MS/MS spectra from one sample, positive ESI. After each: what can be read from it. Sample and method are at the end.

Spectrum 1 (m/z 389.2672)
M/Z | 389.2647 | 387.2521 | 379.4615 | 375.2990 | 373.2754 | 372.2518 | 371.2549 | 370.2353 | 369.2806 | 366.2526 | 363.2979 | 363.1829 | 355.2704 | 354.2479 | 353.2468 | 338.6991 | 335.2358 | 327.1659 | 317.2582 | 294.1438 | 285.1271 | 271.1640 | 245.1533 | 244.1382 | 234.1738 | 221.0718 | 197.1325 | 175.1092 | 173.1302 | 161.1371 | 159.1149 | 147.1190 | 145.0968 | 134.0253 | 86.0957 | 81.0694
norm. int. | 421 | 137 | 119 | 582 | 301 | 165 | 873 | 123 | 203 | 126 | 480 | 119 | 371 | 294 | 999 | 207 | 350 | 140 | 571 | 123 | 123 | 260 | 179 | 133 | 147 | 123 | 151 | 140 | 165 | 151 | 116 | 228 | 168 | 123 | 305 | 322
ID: Precursor loses H2O to 371.2549, 2 H2O to 353.2468, 3 H2O to 335.2358. Small ions: 86.0957 C5H12N+. Possible markers: 86.0957 (leucine or isoleucine immonium). No confident formula. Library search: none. Observed at 5.2 min.

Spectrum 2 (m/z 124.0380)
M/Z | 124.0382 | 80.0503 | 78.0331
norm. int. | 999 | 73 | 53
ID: [M+H]+ of C6H5NO2; a weak lead is nicotinic acid, O=C(O)c1cccnc1 or something close to it. Confidence 0.69. Observed at 5.2 min.
Candidates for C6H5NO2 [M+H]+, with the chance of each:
nicotinic acid, O=C(O)c1cccnc1, p=0.44
something else, p=0.56
Annotated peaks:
124.0382 C6H6NO2+ (precursor)
80.0503 C5H6N+ (CO2 lost)
78.0331 C5H4N+ (CH2O2 lost)

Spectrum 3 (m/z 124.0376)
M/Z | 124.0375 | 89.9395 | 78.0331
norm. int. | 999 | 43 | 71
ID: Likely nicotinic acid, O=C(O)c1cccnc1 (C6H5NO2, [M+H]+). This scan alone may not settle the call. Confidence 0.83. Observed at 5.2 min.
Candidates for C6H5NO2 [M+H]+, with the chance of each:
nicotinic acid, O=C(O)c1cccnc1, p=0.83
something else, p=0.17
Annotated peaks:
124.0375 C6H6NO2+ (precursor)
78.0331 C5H4N+ (CH2O2 lost)

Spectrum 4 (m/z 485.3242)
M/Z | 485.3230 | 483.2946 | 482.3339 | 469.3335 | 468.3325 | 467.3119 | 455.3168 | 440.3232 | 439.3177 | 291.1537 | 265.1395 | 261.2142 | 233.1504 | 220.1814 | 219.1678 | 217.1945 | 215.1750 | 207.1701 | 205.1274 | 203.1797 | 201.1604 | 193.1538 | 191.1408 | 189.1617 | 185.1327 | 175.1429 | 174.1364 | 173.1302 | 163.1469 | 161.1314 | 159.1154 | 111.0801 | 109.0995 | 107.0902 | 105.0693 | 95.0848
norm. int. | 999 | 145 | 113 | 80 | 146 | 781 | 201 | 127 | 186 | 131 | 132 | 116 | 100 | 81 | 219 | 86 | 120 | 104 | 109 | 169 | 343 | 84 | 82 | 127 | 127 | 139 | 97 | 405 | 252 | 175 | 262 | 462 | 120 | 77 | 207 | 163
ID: C30H45O5+; most likely C30H44O5 as [M+H]+. No structure assigned. Confidence 0.75. Observed at 5.3 min.
Annotated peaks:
485.3230 C30H45O5+ (precursor)
467.3119 C30H43O4+ (H2O lost)
455.3168 C29H43O4+ (CH2O lost)
439.3177 C29H43O3+ (CH2O2 lost)
291.1537 C17H23O4+
265.1395 C15H21O4+
233.1504 C15H21O2+
217.1945 C16H25+
203.1797 C15H23+
201.1604 C15H21+
191.1408 C13H19O+
189.1617 C14H21+
185.1327 C14H17+
173.1302 C13H17+
163.1469 C12H19+
161.1314 C12H17+
159.1154 C12H15+
111.0801 C7H11O+
109.0995 C8H13+
105.0693 C8H9+
95.0848 C7H11+

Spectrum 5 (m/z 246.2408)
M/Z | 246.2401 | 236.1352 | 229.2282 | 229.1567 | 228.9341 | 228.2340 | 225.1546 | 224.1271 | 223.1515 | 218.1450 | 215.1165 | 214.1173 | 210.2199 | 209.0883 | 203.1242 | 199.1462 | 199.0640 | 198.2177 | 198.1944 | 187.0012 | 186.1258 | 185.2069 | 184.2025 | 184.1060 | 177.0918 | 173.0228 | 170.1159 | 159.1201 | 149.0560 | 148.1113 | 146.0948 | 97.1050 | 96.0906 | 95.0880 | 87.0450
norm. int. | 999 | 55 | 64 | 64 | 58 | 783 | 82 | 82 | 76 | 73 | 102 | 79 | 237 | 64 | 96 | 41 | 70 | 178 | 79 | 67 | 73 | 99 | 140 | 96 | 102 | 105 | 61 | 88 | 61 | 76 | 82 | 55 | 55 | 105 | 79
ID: Precursor loses 2 H2O to 210.2199. No confident formula. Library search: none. Observed at 5.3 min.

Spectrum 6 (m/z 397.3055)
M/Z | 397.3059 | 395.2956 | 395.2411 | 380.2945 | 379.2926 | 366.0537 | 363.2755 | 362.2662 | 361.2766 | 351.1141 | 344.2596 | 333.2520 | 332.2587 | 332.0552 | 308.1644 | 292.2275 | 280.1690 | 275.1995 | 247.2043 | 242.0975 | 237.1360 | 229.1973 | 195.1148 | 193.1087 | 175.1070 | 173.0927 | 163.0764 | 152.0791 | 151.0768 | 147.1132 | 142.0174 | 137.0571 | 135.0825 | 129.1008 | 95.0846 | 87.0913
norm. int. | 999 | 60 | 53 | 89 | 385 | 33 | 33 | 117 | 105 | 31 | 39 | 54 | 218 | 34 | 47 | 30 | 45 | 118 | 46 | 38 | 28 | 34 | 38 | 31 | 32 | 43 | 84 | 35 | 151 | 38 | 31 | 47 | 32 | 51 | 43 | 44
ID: The ion is C22H41N2O4+. This scan alone may not settle the call. Confidence 0.92. Observed at 5.3 min.
Annotated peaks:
397.3059 C22H41N2O4+ (precursor)
379.2926 C22H39N2O3+ (H2O lost)
362.2662 C22H36NO3+ (H2O + NH3 lost)
333.2520 C20H33N2O2+ (C2H8O2 lost)
332.2587 C21H34NO2+ (CH7NO2 lost)
292.2275 C18H30NO2+
247.2043 C17H27O+
195.1148 C15H15+
175.1070 C7H15N2O3+
147.1132 C6H15N2O2+
137.0571 C8H9O2+
129.1008 C6H13N2O+
95.0846 C7H11+
87.0913 C4H11N2+

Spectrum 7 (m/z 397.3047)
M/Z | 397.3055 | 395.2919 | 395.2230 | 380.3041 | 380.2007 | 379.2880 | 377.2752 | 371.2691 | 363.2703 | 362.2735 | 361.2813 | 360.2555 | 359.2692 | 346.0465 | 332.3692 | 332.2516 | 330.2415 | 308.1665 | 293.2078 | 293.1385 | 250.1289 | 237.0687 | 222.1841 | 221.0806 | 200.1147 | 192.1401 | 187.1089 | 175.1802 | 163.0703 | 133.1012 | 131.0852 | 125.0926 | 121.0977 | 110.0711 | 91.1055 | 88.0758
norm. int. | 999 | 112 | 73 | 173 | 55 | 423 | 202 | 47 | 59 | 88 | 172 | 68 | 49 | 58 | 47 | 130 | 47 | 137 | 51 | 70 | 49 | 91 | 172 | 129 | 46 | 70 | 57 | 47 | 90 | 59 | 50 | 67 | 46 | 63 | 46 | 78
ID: The ion is C22H41N2O4+. This scan alone may not settle the call. Observed at 5.3 min.

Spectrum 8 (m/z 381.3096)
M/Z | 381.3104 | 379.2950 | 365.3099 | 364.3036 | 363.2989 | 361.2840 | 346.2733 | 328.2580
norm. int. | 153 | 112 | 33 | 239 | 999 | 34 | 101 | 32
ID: Ion formula probably C22H41N2O3+. Confidence 0.63. Observed at 5.3 min.
Annotated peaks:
381.3104 C22H41N2O3+ (precursor)
363.2989 C22H39N2O2+ (H2O lost)
346.2733 C22H36NO2+ (H2O + NH3 lost)

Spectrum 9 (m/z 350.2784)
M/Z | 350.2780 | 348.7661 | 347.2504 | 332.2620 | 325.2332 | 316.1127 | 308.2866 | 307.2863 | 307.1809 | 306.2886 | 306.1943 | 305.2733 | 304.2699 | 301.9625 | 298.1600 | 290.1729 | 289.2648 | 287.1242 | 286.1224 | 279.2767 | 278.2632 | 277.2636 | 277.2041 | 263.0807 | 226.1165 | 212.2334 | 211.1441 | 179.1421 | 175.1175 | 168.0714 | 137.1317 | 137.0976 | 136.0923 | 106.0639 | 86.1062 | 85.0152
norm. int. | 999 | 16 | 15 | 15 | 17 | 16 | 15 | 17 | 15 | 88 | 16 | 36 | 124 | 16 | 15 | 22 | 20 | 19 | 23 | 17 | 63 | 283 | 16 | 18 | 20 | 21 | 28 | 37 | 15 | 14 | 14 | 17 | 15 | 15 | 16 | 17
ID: C20H36N3O2+; most likely C20H35N3O2 as [M+H]+. No structure assigned. This scan alone may not settle the call. Confidence 0.89. Observed at 5.3 min.
Annotated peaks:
350.2780 C20H36N3O2+ (precursor)
306.2886 C19H36N3+ (CO2 lost)
304.2699 C19H34N3+ (CH2O2 lost)
279.2767 C18H35N2+ (C2HNO2 lost)
277.2636 C18H33N2+ (C2H3NO2 lost)
212.2334 C14H30N+
211.1441 C11H19N2O2+
179.1421 C12H19O+
137.1317 C10H17+
106.0639 C7H8N+

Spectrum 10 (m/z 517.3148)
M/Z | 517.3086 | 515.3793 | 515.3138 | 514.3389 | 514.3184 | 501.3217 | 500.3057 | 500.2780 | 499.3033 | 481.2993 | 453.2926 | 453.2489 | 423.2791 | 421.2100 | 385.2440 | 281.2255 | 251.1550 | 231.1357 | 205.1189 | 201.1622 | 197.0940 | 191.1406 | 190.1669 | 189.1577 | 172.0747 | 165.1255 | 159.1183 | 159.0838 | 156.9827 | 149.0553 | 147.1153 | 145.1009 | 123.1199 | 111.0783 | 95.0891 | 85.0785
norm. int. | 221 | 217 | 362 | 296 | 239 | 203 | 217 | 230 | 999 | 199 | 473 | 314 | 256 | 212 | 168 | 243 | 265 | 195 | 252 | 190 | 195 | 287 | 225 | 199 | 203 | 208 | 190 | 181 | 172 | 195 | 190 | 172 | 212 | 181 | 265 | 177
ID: Ion formula probably C30H45O7+. Observed at 5.3 min.

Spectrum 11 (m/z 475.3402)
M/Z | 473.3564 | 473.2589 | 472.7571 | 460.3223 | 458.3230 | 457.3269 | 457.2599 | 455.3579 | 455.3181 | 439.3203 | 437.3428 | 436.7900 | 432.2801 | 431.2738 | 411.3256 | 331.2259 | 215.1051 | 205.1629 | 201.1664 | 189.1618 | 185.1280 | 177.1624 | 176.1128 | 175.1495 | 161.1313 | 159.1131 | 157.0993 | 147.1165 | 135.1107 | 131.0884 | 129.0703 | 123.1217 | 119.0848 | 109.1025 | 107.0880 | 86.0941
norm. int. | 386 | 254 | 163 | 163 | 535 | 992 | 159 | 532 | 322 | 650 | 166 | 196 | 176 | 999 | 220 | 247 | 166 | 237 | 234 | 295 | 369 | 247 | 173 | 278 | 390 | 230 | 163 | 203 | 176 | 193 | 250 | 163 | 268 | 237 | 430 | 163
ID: Ion formula probably C29H47O5+. Observed at 5.3 min.

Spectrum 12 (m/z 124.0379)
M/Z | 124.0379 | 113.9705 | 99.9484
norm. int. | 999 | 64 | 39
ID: The ion is C6H6NO2+. This scan alone may not settle the call. Observed at 5.4 min.

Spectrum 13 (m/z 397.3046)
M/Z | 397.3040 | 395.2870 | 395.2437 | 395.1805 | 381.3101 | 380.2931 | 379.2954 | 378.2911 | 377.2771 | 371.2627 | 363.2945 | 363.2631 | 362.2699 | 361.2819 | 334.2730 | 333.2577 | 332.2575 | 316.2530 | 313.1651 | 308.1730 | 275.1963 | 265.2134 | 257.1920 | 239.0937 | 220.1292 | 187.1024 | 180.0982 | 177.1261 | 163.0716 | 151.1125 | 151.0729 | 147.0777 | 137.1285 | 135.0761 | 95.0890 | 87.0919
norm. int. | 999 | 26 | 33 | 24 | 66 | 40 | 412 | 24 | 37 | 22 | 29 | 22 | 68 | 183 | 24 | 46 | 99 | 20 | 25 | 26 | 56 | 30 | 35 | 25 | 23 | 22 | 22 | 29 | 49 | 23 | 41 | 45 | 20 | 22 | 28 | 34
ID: The ion is C22H41N2O4+. This scan alone may not settle the call. Confidence 0.91. Observed at 5.4 min.
Annotated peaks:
397.3040 C22H41N2O4+ (precursor)
379.2954 C22H39N2O3+ (H2O lost)
363.2631 C21H35N2O3+ (CH6O lost)
362.2699 C22H36NO3+ (H2O + NH3 lost)
361.2819 C22H37N2O2+ (2 H2O lost)
334.2730 C21H36NO2+ (CH5NO2 lost)
332.2575 C21H34NO2+ (CH7NO2 lost)
275.1963 C13H27N2O4+
265.2134 C17H29O2+
177.1261 C12H17O+
163.0716 C5H11N2O4+
151.0729 C9H11O2+
147.0777 C10H11O+
135.0761 C4H11N2O3+
87.0919 C4H11N2+

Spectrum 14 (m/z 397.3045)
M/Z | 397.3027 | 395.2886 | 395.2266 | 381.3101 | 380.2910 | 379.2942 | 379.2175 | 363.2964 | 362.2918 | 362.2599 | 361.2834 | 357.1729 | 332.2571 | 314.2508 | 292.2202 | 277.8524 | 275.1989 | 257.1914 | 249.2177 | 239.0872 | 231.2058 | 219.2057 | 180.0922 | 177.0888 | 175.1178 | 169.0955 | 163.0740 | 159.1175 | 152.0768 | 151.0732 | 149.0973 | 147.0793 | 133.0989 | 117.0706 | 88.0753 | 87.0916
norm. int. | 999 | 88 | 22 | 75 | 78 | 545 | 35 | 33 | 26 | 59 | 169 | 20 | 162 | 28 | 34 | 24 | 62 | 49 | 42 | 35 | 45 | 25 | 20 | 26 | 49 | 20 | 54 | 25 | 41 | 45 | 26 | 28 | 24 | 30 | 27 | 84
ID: The ion is C22H41N2O4+. This scan alone may not settle the call. Confidence 0.91. Observed at 5.4 min.
Annotated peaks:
397.3027 C22H41N2O4+ (precursor)
379.2942 C22H39N2O3+ (H2O lost)
361.2834 C22H37N2O2+ (2 H2O lost)
332.2571 C21H34NO2+ (CH7NO2 lost)
231.2058 C12H27N2O2+
219.2057 C11H27N2O2+
177.0888 C11H13O2+
163.0740 C10H11O2+
151.0732 C9H11O2+
147.0793 C10H11O+
133.0989 C10H13+
117.0706 C9H9+
88.0753 C4H10NO+
87.0916 C4H11N2+

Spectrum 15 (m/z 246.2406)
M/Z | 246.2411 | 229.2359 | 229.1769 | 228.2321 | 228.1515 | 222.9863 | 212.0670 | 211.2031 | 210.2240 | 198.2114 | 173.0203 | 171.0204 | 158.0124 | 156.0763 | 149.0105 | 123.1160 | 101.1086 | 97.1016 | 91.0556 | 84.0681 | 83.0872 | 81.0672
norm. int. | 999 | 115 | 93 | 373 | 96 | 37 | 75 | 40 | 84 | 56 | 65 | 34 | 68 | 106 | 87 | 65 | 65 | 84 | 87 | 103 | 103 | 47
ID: Ion formula probably C14H32NO2+. Observed at 5.4 min.

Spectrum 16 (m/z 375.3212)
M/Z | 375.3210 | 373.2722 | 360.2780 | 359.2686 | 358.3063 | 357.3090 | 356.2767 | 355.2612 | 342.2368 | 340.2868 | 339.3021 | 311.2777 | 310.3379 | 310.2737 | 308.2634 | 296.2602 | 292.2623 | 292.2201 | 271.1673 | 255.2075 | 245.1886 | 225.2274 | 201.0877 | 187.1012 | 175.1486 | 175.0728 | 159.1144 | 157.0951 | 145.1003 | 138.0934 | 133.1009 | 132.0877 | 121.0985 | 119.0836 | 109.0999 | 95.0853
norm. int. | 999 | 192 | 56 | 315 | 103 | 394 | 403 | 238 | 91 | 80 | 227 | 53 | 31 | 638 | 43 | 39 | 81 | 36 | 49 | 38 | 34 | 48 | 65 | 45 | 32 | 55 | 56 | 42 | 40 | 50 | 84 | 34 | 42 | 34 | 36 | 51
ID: Precursor loses H2O to 357.3090. Small ions: 145.1003 C11H13+, 95.0853 C7H11+. Ranked ion formulas (unconfirmed): C20H43N2O4+ (43% of fragment height). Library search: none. Observed at 5.4 min.

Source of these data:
Organism or sample type: Mus musculus
Mass spectrometer: maXis
Preparation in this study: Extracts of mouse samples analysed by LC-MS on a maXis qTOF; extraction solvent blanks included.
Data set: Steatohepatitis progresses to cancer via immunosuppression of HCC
Tags: HCC, NAFLD, NASH
